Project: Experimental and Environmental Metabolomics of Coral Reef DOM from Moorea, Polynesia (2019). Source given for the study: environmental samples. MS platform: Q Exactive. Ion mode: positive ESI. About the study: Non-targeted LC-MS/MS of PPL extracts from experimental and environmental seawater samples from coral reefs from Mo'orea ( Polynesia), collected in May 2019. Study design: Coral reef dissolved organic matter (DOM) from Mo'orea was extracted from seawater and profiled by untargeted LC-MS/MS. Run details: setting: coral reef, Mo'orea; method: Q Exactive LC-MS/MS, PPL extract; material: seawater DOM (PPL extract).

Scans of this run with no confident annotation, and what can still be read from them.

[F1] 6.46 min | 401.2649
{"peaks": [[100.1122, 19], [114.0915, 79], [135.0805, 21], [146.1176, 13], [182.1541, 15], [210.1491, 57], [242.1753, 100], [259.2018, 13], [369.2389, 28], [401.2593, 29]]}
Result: [M+H]+ of C20H36N2O6; a weak lead is COC(=O)CCCCCNC(=O)CCCCC(=O)NCCCCCC(=O)OC or something close to it.
Assigned peaks: 100.1122 C6H14N+ | 114.0915 C6H12NO+ | 135.0805 C9H11O+ | 146.1176 C7H16NO2+ | 182.1541 C11H20NO+ | 210.1491 C12H20NO2+ loss of C8H17NO4 | 242.1753 C13H24NO3+ loss of C7H13NO3 | 259.2018 C13H27N2O3+ loss of C7H10O3 | 369.2389 C19H33N2O5+ loss of CH4O

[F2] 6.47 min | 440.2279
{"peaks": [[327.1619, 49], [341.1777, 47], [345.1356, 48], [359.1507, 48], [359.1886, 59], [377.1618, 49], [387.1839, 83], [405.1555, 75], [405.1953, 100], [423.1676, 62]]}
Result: Ion formula C22H34NO8+; adduct and structure open. A better scan would help confirm this.

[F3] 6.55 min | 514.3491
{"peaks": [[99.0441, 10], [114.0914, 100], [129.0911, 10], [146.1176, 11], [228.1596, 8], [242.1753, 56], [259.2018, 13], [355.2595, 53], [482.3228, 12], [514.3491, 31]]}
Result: Likely COC(=O)CCCCCNC(=O)CCCCCNC(=O)CCCCCNC(=O)CCCCC(=O)OC (C26H47N3O7, [M+H]+). Likely class: Fatty Acyls.
Assigned peaks: 99.0441 C5H7O2+ | 114.0914 C6H12NO+ | 129.0911 C7H13O2+ (piece *CCCCCC(=O)OC) | 146.1176 C7H16NO2+ (piece *NCCCCCC(=O)OC) | 228.1596 C12H22NO3+ | 242.1753 C13H24NO3+ (piece *CCCCCC(=O)NCCCCCC(=O)OC) | 259.2018 C13H27N2O3+ (piece *NCCCCCC(=O)NCCCCCC(=O)OC) | 355.2595 C19H35N2O4+ (piece *CCCCCC(=O)NCCCCCC(=O)NCCCCCC(=O)OC) | 482.3228 C25H44N3O6+ loss of CH4O | 514.3491 C26H48N3O7+ (precursor)
Possible structures for C26H47N3O7 [M+H]+ (probability): COC(=O)CCCCCNC(=O)CCCCCNC(=O)CCCCCNC(=O)CCCCC(=O)OC 0.73 | none of these 0.27

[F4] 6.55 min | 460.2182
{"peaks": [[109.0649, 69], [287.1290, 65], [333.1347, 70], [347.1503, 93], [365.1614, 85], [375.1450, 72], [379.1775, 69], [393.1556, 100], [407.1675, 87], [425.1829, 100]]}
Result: Likely formula C21H30O10 ([M+NH4]+, ion C21H34NO10+).
Assigned peaks: 109.0649 C7H9O+ | 333.1347 C18H21O6+ loss of C3H13NO4 | 347.1503 C19H23O6+ loss of C2H11NO4 | 375.1450 C20H23O7+ loss of CH11NO3 | 393.1556 C20H25O8+ loss of CH9NO2

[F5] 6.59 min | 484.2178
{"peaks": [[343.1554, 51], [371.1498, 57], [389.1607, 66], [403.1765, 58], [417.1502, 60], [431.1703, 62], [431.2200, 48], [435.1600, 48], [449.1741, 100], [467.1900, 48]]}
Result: Likely formula C23H30O10 ([M+NH4]+, ion C23H34NO10+).
Assigned peaks: 343.1554 C20H23O5+ loss of C3H11NO5 | 371.1498 C21H23O6+ loss of C2H11NO4 | 389.1607 C21H25O7+ loss of C2H9NO3 | 403.1765 C22H27O7+ loss of CH7NO3 | 431.1703 C23H27O8+ loss of 2 H2O + NH3 | 467.1900 C23H31O10+ loss of NH3

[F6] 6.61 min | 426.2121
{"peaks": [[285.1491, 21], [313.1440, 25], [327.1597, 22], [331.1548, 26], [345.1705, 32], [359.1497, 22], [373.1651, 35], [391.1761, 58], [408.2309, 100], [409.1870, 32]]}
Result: Likely formula C21H28O8 ([M+NH4]+, ion C21H32NO8+).
Assigned peaks: 285.1491 C18H21O3+ loss of C3H11NO5 | 313.1440 C19H21O4+ loss of C2H11NO4 | 327.1597 C20H23O4+ loss of CH9NO4 | 331.1548 C19H23O5+ loss of C2H9NO3 | 345.1705 C20H25O5+ loss of CH7NO3 | 359.1497 C20H23O6+ loss of CH9NO2 | 373.1651 C21H25O6+ loss of 2 H2O + NH3 | 391.1761 C21H27O7+ loss of H2O + NH3 | 409.1870 C21H29O8+ loss of NH3

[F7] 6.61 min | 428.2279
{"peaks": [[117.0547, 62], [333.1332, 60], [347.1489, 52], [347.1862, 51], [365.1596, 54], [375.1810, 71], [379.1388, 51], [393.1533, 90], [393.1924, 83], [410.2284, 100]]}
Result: Ion formula C21H34NO8+; adduct and structure open. This ion alone may not settle the call.
Assigned peaks: 117.0547 C5H9O3+ | 333.1332 C18H21O6+ loss of C3H13NO2 | 347.1489 C19H23O6+ loss of C2H11NO2 | 347.1862 C20H27O5+ loss of CH7NO3 | 365.1596 C19H25O7+ loss of C2H9NO | 375.1810 C21H27O6+ loss of 2 H2O + NH3 | 393.1924 C21H29O7+ loss of H2O + NH3

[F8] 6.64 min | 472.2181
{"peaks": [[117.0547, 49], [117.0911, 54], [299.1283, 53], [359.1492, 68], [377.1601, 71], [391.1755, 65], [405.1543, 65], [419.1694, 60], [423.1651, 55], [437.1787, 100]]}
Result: Likely formula C22H30O10 ([M+NH4]+, ion C22H34NO10+).
Assigned peaks: 117.0547 C5H9O3+ | 117.0911 C6H13O2+ | 359.1492 C20H23O6+ loss of C2H11NO4 | 377.1601 C20H25O7+ loss of C2H9NO3 | 391.1755 C21H27O7+ loss of CH7NO3 | 405.1543 C21H25O8+ loss of CH9NO2 | 419.1694 C22H27O8+ loss of 2 H2O + NH3 | 423.1651 C21H27O9+ loss of CH7NO
